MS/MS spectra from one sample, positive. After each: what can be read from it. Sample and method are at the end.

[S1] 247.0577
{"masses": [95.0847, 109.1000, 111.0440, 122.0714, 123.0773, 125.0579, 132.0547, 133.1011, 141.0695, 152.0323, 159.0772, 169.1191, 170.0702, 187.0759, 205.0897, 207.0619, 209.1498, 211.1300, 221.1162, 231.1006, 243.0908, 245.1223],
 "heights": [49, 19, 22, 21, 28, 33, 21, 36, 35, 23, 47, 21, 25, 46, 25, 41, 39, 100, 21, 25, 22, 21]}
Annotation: Composition C11H12NaO5+; not identified further. Another ion of the same compound would help confirm this. Much of the strong signal is not assigned to this ion. Observed at 166 s.

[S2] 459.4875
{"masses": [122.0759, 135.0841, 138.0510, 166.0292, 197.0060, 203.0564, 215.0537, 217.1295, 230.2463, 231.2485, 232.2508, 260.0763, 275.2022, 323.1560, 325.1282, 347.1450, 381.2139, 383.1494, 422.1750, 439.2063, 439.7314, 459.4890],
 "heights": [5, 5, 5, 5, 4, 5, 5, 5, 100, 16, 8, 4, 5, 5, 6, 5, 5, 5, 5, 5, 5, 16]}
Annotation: Tentative composition C28H63N2O2+. This scan alone may not settle the call. Observed at 290 s.
Peak formulas, by exact mass: 230.2463 C14H32NO+; 459.4890 C28H63N2O2+ (precursor)

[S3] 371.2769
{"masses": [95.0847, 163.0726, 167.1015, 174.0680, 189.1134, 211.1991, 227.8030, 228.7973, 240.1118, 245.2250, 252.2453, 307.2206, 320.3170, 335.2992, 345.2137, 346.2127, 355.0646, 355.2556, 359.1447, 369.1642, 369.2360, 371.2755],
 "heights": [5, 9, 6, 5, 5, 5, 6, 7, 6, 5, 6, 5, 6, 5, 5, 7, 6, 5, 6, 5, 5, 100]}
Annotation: Tentative composition C19H40NaO5+. Another ion of the same compound would help confirm this. Observed at 379 s.

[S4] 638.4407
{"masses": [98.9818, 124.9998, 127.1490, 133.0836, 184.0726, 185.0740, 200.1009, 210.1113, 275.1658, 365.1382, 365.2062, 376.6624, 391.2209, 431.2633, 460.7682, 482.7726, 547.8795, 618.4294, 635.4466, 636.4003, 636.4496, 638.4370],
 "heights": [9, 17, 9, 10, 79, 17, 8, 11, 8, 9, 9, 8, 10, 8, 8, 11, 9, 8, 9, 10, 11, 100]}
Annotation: Tentative composition C32H65NO9P+. Observed at 382 s.
Peak formulas, by exact mass: 98.9818 H4O4P+; 124.9998 C2H6O4P+; 127.1490 C9H19+; 210.1113 C11H16NO3+; 365.2062 C17H34O6P+; 391.2209 C19H36O6P+; 638.4370 C32H65NO9P+ (precursor)

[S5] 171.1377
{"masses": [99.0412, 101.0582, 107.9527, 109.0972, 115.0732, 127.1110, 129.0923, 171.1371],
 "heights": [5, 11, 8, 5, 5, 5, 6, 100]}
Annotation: Ion C10H19O2+, likely [M+H]+ of C10H18O2; structure open. Observed at 446 s.

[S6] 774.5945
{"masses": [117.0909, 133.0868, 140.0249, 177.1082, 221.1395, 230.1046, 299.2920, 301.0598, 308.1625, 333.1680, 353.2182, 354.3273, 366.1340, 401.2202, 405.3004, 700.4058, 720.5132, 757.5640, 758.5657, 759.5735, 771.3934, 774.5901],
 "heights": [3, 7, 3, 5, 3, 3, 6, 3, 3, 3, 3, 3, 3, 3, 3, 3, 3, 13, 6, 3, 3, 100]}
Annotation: Tentative composition C39H84NO13+. Observed at 453 s.
Peak formulas, by exact mass: 117.0909 C6H13O2+; 133.0868 C6H13O3+; 299.2920 C19H39O2+; 308.1625 C20H22NO2+; 333.1680 C19H25O5+; 757.5640 C39H81O13+; 774.5901 C39H84NO13+ (precursor)

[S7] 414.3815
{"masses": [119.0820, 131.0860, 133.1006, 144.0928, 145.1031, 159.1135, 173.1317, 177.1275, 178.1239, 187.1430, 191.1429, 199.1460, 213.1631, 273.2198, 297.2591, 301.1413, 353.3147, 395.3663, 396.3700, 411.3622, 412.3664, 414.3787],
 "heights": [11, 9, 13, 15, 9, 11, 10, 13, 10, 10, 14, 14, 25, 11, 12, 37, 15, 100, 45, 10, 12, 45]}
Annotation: Tentative composition C29H49O+. The selected precursor is its M+1 isotope peak. Observed at 508 s.

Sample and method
Source: Homo sapiens
Mass spectrometer: maXis
Run details: material: skin swab
Project: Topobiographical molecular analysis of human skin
